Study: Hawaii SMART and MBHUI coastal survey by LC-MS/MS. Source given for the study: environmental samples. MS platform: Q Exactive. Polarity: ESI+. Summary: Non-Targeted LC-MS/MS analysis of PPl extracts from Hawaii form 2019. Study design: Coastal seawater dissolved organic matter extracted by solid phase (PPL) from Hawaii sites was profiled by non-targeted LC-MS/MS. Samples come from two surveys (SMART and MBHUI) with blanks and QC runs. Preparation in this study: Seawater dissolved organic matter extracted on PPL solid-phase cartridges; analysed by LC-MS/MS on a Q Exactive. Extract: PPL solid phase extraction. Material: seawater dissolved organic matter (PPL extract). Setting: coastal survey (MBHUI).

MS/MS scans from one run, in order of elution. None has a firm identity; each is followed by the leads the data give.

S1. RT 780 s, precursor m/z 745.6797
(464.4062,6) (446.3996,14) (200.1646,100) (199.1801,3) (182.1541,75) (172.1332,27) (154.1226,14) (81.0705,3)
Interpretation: By mass alone: 172.1332 C9H18NO2+, 154.1226 C9H16NO+. Ranked ion formulas (unconfirmed): C47H89N2O4+ (85% of fragment height). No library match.

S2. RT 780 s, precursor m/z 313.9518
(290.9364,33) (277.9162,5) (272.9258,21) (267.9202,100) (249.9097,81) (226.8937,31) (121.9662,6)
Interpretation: Reads as inorganic or metal-containing ion. Estimated probability 0.80.

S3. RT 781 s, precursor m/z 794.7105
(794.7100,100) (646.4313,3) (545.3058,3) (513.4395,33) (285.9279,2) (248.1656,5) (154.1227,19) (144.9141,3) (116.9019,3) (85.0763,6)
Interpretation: By mass alone: 154.1227 C9H16NO+, 85.0763 C4H9N2+. No confident formula. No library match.
